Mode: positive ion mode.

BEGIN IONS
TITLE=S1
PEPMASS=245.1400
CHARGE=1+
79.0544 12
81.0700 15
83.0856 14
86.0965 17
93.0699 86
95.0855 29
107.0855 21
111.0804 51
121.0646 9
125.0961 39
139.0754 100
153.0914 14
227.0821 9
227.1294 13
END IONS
Losses from the precursor: H2O to 227.1294. By mass alone: 153.0914 C9H13O2+, 139.0754 C8H11O2+, 125.0961 C8H13O+, 111.0804 C7H11O+, 107.0855 C8H11+, 95.0855 C7H11+, 93.0699 C7H9+, 86.0965 C5H12N+, 83.0856 C6H11+, 81.0700 C6H9+, 79.0544 C6H7+. Possible markers: 86.0965 (leucine or isoleucine immonium). RT = 3.1 min

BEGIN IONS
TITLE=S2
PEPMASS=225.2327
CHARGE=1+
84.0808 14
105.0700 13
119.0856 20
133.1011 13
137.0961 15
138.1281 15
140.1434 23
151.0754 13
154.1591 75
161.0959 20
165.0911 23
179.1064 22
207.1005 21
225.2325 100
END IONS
Likely formula C14H28N2 ([M+H]+, ion C14H29N2+). (p = 0.81). RT = 4.7 min.
Peak assignments: 225.2325 C14H29N2+ precursor; 154.1591 C10H20N+ loss of C4H9N; 140.1434 C9H18N+ loss of C5H11N; 138.1281 C9H16N+ loss of C5H13N; 119.0856 C9H11+ loss of C5H18N2; 105.0700 C8H9+ loss of C6H20N2; 84.0808 C5H10N+ loss of C9H19N

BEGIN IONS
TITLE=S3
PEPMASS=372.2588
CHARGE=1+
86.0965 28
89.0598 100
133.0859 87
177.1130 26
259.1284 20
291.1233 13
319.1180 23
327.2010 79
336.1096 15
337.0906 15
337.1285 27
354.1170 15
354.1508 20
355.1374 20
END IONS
Losses from the precursor: C2H7N to 327.2010. By mass alone: 89.0598 C4H9O2+, 86.0965 C5H12N+. Possible markers: 89.0598 (polyethylene glycol unit), 86.0965 (leucine or isoleucine immonium). RT = 3.3 min

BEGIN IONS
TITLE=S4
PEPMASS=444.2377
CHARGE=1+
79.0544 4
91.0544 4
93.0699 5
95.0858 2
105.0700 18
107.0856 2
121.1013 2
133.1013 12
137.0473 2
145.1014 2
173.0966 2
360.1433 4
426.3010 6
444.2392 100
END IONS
Likely formula C25H33NO6 ([M+H]+, ion C25H34NO6+). (p = 0.76). RT = 7.5 min.
Peak assignments: 444.2392 C25H34NO6+ precursor; 360.1433 C19H22NO6+ loss of C6H12; 173.0966 C12H13O+; 137.0473 C7H7NO2+•; 107.0856 C8H11+; 105.0700 C8H9+; 95.0858 C7H11+; 93.0699 C7H9+; 91.0544 C7H7+; 79.0544 C6H7+

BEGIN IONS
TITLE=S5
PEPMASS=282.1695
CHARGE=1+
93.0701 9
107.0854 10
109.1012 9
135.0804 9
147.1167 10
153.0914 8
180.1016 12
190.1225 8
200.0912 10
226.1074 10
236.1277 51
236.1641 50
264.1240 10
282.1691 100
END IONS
Likely Dainic Acid A, CC(C)=CCC=C(C)C1CNC(C(=O)O)C1CC(=O)O (C15H23NO4, [M+H]+). Class: Carboxylic acids and derivatives. (p = 0.82). RT = 5.3 min.
Candidates for C15H23NO4 [M+H]+, with the chance of each: Dainic Acid A, CC(C)=CCC=C(C)C1CNC(C(=O)O)C1CC(=O)O, p=0.82; not listed, p=0.18
Peak assignments: 282.1691 C15H24NO4+ precursor; 236.1641 C14H22NO2+ loss of CH2O2; 236.1277 C13H18NO3+ loss of C2H6O; 226.1074 C11H16NO4+ loss of C4H8; 200.0912 C9H14NO4+ loss of C6H10; 190.1225 C12H16NO+ loss of C3H8O3; 180.1016 C10H14NO2+ loss of C5H10O2; 153.0914 C9H13O2+ loss of C6H11NO2; 147.1167 C11H15+ loss of C4H9NO4; 135.0804 C9H11O+ loss of C6H13NO3; 109.1012 C8H13+ loss of C7H11NO4; 107.0854 C8H11+ loss of C7H13NO4; 93.0701 C7H9+ loss of C8H15NO4

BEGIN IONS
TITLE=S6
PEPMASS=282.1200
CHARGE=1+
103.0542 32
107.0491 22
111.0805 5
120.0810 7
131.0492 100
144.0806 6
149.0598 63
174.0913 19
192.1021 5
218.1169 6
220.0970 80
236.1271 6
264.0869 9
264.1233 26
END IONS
By mass alone: 144.0806 C10H10N+, 120.0810 C8H10N+, 111.0805 C7H11O+, 107.0491 C7H7O+, 103.0542 C8H7+. RT = 3.1 min

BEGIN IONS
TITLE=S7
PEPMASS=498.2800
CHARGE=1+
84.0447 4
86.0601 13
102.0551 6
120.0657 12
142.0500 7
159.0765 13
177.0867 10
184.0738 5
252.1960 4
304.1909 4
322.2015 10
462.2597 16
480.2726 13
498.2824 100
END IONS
Losses from the precursor: 2 H2O to 462.2597. By mass alone: 159.0765 C6H11N2O3+, 142.0500 C6H8NO3+, 120.0657 C4H10NO3+, 102.0551 C4H8NO2+, 86.0601 C4H8NO+, 84.0447 C4H6NO+. Possible markers: 84.0447 (glutamate or glutamine fragment). RT = 4.4 min

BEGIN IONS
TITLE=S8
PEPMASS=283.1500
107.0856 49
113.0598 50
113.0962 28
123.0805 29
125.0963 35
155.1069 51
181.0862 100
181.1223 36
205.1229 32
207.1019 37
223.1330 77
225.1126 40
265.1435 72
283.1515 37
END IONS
By mass alone: 155.1069 C9H15O2+, 125.0963 C8H13O+, 113.0962 C7H13O+, 113.0598 C6H9O2+, 107.0856 C8H11+. RT = 6.5 min

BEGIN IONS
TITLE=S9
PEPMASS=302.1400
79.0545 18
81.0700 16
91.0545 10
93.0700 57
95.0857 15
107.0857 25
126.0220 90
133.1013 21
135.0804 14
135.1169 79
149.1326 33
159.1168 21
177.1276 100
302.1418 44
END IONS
By mass alone: 159.1168 C12H15+, 149.1326 C11H17+, 135.1169 C10H15+, 135.0804 C9H11O+, 107.0857 C8H11+, 95.0857 C7H11+, 93.0700 C7H9+, 91.0545 C7H7+, 81.0700 C6H9+, 79.0545 C6H7+. RT = 7.0 min

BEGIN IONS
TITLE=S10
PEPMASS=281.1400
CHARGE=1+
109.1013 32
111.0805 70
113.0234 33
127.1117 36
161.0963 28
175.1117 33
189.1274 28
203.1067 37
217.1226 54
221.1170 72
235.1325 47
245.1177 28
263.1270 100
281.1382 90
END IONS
By mass alone: 127.1117 C8H15O+, 113.0234 C5H5O3+, 111.0805 C7H11O+, 109.1013 C8H13+. RT = 5.2 min

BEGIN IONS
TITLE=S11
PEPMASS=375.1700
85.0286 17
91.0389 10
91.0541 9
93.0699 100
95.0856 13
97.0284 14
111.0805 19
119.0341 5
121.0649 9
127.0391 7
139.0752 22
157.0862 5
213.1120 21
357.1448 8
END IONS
By mass alone: 127.0391 C6H7O3+, 121.0649 C8H9O+, 111.0805 C7H11O+, 97.0284 C5H5O2+, 95.0856 C7H11+, 93.0699 C7H9+, 91.0541 C7H7+, 91.0389 C3H7O3+, 85.0286 C4H5O2+. RT = 3.2 min

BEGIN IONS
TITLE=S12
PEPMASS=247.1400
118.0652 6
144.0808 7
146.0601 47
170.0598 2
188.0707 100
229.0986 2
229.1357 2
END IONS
Unknown. RT = 2.9 min

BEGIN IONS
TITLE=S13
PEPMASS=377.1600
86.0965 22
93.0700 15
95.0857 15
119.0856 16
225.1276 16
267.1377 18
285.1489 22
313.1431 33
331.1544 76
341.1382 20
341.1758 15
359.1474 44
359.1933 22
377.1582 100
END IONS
Losses from the precursor: 2 H2O to 341.1382, CH2O2 to 331.1544. By mass alone: 119.0856 C9H11+, 95.0857 C7H11+, 93.0700 C7H9+, 86.0965 C5H12N+. Possible markers: 86.0965 (leucine or isoleucine immonium). RT = 6.4 min

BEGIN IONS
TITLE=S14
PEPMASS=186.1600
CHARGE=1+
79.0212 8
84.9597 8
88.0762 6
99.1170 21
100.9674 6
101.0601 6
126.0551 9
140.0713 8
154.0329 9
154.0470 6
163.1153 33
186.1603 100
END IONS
By mass alone: 99.1170 C7H15+, 88.0762 C4H10NO+. RT = 5.5 min

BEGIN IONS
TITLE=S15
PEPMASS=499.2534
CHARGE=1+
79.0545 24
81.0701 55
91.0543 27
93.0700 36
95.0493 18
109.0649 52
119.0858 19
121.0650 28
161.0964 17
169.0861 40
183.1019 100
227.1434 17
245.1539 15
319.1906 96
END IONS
Tentatively COC(=O)CCC1C(OC(C)=O)CC(OC(C)=O)C1C=CC(CCCC(C)OC(C)=O)OC(C)=O or a related isomer (C25H38O10, [M+H]+). (p = 0.50). RT = 7.4 min.
Peak assignments: 319.1906 C19H27O4+ loss of C6H12O6; 245.1539 C16H21O2+; 227.1434 C16H19O+; 183.1019 C10H15O3+; 169.0861 C9H13O3+; 161.0964 C11H13O+; 121.0650 C8H9O+; 119.0858 C9H11+; 109.0649 C7H9O+; 95.0493 C6H7O+; 93.0700 C7H9+; 91.0543 C7H7+; 81.0701 C6H9+; 79.0545 C6H7+

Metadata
Source given for the study: environmental samples
Instrument: Q Exactive
Material: seawater dissolved organic matter
Extract: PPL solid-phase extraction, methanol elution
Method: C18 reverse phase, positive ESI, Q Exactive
Latitude and longitude as deposited: 34.85 N, 121.58 W
Study: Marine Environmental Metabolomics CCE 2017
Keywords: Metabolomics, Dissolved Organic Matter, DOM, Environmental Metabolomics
